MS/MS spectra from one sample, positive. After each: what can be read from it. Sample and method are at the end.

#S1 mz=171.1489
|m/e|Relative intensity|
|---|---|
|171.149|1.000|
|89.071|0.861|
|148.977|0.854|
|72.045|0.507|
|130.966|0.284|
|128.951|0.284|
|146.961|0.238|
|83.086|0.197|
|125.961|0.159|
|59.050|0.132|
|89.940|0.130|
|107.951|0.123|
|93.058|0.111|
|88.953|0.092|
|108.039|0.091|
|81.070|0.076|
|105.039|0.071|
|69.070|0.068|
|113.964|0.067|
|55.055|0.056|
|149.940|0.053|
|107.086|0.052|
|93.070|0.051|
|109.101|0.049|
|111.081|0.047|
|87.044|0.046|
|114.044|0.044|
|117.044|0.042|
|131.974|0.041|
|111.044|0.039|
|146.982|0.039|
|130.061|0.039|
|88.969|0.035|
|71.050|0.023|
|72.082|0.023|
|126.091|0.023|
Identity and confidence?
Low-mass fragments fit 111.081 C7H11O+, 109.101 C8H13+, 89.071 C3H9N2O+, 83.086 C6H11+, 81.070 C6H9+, 72.045 C3H6NO+, 69.070 C5H9+, 59.050 C3H7O+. Retention time: 569 s.

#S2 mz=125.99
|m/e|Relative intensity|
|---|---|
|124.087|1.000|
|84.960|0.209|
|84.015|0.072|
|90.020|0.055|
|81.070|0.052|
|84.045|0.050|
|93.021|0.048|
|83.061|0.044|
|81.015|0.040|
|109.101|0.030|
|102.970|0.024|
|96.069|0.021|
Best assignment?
No confident match or formula. Retention time: 571 s.

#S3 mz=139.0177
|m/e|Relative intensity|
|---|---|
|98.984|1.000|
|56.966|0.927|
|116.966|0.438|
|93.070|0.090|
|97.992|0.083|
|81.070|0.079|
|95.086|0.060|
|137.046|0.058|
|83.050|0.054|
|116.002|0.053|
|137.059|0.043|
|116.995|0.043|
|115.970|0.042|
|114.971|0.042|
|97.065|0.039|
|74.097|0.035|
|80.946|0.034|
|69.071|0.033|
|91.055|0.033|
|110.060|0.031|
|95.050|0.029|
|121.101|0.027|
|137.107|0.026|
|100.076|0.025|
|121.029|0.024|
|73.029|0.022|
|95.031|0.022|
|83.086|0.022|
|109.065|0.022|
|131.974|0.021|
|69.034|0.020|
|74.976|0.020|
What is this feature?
Unknown. Retention time: 571 s.

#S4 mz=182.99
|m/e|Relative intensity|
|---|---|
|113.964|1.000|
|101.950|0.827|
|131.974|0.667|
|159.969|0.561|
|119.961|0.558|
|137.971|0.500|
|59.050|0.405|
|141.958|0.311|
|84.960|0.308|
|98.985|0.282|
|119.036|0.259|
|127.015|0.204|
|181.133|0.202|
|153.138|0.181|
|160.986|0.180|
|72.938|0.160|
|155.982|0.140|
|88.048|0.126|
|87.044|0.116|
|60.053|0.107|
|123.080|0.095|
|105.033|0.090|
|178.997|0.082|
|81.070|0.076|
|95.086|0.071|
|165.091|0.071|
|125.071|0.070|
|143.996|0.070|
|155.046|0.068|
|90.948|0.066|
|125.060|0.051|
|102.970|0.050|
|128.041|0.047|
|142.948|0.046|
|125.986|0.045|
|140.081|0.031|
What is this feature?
Likely inorganic or metal-containing ion. A better scan would help confirm this. (p = 0.78). Retention time: 571 s.

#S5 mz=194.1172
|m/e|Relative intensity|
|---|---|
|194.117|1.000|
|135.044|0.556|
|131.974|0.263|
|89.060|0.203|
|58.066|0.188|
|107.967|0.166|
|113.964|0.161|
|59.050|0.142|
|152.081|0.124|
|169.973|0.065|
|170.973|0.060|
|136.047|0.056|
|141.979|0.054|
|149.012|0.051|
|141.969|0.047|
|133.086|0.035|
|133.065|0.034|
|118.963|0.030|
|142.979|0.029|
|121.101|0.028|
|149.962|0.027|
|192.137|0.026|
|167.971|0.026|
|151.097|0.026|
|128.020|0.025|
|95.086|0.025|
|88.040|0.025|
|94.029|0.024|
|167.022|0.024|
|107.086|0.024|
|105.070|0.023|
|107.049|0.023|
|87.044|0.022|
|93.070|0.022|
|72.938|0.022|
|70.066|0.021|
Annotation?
Low-mass fragments fit 121.101 C9H13+, 89.060 C4H9O2+, 59.050 C3H7O+, 58.066 C3H8N+. Often a marker: 89.060 (polyethylene glycol unit); isomers are possible. Retention time: 572 s.

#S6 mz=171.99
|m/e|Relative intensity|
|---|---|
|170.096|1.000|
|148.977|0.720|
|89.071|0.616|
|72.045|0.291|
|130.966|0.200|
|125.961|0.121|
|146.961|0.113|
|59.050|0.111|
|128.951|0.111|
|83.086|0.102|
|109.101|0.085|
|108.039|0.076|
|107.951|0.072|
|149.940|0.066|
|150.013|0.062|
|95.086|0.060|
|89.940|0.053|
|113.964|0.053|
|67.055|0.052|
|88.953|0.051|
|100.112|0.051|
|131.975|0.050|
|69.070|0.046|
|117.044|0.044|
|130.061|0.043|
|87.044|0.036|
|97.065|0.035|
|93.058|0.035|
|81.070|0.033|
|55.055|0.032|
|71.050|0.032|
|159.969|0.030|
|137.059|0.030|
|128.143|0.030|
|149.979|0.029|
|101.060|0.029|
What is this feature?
Likely iron adduct ion: FeC2H9N2O2Na+. (p = 0.89). Retention time: 572 s.

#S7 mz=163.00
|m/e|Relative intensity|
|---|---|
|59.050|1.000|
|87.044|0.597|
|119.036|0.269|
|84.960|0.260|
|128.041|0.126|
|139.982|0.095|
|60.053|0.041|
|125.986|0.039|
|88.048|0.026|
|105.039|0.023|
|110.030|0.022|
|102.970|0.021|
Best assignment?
No annotation. Retention time: 573 s.

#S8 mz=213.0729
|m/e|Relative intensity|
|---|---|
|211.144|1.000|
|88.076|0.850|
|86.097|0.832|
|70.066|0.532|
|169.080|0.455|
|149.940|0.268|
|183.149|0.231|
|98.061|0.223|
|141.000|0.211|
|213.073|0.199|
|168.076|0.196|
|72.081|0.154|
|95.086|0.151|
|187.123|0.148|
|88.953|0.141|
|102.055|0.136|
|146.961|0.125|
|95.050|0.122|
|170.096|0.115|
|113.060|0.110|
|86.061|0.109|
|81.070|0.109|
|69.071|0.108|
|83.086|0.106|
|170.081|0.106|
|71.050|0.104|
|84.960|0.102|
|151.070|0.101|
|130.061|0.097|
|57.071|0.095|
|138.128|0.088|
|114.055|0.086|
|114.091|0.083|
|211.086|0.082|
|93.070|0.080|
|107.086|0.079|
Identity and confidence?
Low-mass fragments fit 113.060 C6H9O2+, 83.086 C6H11+, 81.070 C6H9+, 71.050 C4H7O+, 69.071 C5H9+. Retention time: 573 s.

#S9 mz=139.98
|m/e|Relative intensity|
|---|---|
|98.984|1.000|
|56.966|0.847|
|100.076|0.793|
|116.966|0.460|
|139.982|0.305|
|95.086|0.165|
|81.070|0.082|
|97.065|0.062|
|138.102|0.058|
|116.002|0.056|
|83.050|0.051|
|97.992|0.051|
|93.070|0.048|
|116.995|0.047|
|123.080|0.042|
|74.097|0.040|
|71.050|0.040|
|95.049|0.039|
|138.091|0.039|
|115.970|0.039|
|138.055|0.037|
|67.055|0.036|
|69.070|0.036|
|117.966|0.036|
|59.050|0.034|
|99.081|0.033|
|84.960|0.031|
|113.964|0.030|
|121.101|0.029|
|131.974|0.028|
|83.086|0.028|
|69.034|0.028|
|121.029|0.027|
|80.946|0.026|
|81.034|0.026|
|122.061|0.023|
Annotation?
Unknown. Retention time: 574 s.

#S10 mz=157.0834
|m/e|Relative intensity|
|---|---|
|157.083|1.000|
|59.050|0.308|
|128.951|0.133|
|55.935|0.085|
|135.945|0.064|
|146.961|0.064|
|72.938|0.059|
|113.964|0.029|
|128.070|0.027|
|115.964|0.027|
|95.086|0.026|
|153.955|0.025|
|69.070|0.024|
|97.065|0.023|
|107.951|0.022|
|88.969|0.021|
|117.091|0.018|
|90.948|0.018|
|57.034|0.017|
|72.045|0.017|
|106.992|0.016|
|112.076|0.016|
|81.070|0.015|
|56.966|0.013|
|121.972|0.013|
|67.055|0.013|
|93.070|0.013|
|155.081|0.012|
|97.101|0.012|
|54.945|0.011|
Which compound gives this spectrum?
Low-mass fragments fit 112.076 C6H10NO+, 59.050 C3H7O+. Retention time: 574 s.

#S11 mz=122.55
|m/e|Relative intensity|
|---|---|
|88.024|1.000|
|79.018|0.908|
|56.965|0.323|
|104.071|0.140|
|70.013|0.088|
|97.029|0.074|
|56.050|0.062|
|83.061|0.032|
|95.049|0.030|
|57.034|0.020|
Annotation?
No annotation. Retention time: 575 s.

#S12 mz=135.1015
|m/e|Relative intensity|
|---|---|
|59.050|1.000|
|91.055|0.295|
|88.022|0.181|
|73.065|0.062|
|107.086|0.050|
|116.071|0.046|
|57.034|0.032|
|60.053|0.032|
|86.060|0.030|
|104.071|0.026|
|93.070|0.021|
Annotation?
Low-mass fragments fit 73.065 C4H9O+, 59.050 C3H7O+. Retention time: 575 s.

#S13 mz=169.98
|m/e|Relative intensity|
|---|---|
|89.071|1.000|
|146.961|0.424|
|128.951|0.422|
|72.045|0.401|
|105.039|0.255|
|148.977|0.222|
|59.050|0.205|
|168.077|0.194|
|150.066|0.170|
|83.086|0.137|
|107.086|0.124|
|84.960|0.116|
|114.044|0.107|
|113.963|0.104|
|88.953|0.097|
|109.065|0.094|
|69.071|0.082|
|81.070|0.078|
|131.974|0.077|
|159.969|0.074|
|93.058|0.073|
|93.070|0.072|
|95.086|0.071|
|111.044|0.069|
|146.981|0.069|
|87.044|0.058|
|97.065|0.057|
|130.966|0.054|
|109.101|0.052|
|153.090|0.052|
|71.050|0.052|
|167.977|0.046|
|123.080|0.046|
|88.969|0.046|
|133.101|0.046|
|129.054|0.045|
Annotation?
Not annotated. Retention time: 575 s.

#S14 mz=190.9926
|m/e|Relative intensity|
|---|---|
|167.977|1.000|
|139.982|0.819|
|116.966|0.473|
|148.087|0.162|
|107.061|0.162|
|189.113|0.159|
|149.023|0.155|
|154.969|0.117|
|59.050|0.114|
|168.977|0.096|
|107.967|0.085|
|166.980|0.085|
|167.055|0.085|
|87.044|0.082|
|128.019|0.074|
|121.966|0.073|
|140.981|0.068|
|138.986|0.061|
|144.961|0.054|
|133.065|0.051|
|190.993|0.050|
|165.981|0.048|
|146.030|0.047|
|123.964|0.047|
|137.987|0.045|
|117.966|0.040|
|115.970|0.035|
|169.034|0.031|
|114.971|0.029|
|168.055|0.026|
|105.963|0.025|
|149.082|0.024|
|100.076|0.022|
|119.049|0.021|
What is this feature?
Likely inorganic or metal-containing ion. (p = 0.80). Retention time: 575 s.

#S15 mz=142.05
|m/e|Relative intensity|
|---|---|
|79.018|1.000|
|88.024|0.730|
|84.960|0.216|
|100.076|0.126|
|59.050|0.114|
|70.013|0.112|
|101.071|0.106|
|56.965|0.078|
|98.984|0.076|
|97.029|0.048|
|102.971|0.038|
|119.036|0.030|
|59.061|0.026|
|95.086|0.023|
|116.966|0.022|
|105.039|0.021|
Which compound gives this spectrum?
Low-mass fragments fit 79.018 C5H3O+, 59.050 C3H7O+. Retention time: 576 s.

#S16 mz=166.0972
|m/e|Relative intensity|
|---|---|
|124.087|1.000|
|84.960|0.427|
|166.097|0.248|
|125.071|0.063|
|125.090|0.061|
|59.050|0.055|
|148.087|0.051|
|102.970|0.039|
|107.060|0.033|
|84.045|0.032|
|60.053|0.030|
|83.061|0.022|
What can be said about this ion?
Low-mass fragments fit 124.087 C6H10N3+, 59.050 C3H7O+. Retention time: 578 s.

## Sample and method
Sample origin: Nostoc punctiforme
Acquired on: Q Exactive
Preparation in this study: Colonies and surrounding agar extracted; analysed by UPLC-MS on a Q Exactive.
Sample metadata: extract: colony and surrounding agar; medium: BG110 agar (no nitrogen); genotype: wild type; strain: ATCC 29133 (PCC 73102)
Study: Nostoc punctiforme ATCC 29133
